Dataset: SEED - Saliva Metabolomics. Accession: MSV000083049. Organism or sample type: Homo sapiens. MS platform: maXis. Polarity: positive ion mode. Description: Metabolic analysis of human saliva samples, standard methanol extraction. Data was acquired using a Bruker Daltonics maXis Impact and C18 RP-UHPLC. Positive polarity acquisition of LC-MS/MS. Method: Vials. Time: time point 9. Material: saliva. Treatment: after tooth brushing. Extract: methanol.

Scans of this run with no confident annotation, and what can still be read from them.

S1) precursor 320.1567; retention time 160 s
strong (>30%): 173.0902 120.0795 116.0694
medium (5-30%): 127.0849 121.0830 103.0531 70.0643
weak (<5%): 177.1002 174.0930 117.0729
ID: By mass alone: 116.0694 C5H10NO2+, 70.0643 C4H8N+.

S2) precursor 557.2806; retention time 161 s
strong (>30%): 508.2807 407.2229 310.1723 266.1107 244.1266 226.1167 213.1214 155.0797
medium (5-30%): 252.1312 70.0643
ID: By mass alone: 70.0643 C4H8N+. Often a marker: 70.0643 (proline immonium); isomers are possible.

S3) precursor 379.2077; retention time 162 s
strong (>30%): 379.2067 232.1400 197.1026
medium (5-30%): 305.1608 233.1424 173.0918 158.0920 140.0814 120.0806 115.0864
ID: [M+H]+ of C17H26N6O4; a weak lead is Gly-Arg-Phe, NCC(=O)NC(CCCN=C(N)N)C(=O)NC(Cc1ccccc1)C(=O)O or something close to it. Likely class: Polypeptides. A better scan would help confirm this. Confidence 0.60.
Structure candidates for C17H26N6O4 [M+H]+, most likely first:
  Gly-Arg-Phe, NCC(=O)NC(CCCN=C(N)N)C(=O)NC(Cc1ccccc1)C(=O)O (60%)
  not listed (40%)
Annotated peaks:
  379.2067 C17H27N6O4+ (precursor)
  305.1608 C15H21N4O3+ (C2H6N2O lost)
  232.1400 C8H18N5O3+
  197.1026 C8H13N4O2+
  173.0918 C7H13N2O3+
  158.0920 C6H12N3O2+
  140.0814 C6H10N3O+
  120.0806 C8H10N+
  115.0864 C5H11N2O+

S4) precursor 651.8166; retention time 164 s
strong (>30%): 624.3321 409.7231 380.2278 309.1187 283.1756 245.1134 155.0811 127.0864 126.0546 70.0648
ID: By mass alone: 70.0648 C4H8N+. Often a marker: 70.0648 (proline immonium); isomers are possible.

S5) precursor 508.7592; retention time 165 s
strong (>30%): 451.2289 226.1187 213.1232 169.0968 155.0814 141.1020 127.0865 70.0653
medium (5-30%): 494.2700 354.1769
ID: By mass alone: 70.0653 C4H8N+. Often a marker: 70.0653 (proline immonium); isomers are possible.

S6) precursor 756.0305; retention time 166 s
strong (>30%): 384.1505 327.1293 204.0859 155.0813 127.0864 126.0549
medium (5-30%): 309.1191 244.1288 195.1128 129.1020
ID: No annotation.

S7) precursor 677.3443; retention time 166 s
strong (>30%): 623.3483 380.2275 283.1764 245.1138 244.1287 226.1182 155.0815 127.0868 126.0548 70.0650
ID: By mass alone: 70.0650 C4H8N+. Often a marker: 70.0650 (proline immonium); isomers are possible.

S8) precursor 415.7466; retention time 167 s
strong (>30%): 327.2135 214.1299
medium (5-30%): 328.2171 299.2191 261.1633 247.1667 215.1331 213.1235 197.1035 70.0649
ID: By mass alone: 70.0649 C4H8N+. Often a marker: 70.0649 (proline immonium); isomers are possible.

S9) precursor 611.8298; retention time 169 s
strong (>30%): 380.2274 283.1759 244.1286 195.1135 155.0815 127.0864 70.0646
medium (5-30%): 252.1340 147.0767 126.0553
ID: By mass alone: 70.0646 C4H8N+. Often a marker: 70.0646 (proline immonium); isomers are possible.

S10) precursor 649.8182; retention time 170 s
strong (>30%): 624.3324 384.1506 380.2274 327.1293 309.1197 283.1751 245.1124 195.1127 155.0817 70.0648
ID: By mass alone: 70.0648 C4H8N+. Often a marker: 70.0648 (proline immonium); isomers are possible.

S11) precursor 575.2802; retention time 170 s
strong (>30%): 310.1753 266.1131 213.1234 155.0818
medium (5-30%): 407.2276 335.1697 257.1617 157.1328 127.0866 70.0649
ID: Tentative composition C27H39N6O8+. A better scan would help confirm this. Confidence 0.69.
Structure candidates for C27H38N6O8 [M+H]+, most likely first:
  O=C1CCC(C(=O)NCC(=O)N2CCCC2C(=O)N2CCCC2C(=O)N2CCCC2C(=O)N2CCCC2C(=O)O)N1 (in silico) (14%)
  not listed (86%)
Annotated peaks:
  257.1617 C11H21N4O3+
  213.1234 C10H17N2O3+
  127.0866 C6H11N2O+
  70.0649 C4H8N+

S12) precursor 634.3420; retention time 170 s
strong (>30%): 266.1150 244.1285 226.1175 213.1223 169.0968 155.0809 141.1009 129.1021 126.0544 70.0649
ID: By mass alone: 70.0649 C4H8N+. Often a marker: 70.0649 (proline immonium); isomers are possible.

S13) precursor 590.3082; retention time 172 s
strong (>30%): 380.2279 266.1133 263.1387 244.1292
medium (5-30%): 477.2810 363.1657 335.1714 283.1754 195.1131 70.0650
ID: By mass alone: 70.0650 C4H8N+. Often a marker: 70.0650 (proline immonium); isomers are possible.

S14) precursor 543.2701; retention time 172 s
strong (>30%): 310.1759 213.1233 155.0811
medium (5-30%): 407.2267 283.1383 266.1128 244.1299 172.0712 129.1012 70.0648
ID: By mass alone: 70.0648 C4H8N+. Often a marker: 70.0648 (proline immonium); isomers are possible.

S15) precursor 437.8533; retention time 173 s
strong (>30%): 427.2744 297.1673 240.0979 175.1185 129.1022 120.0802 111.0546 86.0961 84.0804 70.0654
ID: By mass alone: 86.0961 C5H12N+, 84.0804 C5H10N+, 70.0654 C4H8N+. Often a marker: 86.0961 (leucine or isoleucine immonium), 84.0804 (lysine or pipecolate immonium), 70.0654 (proline immonium); isomers are possible.
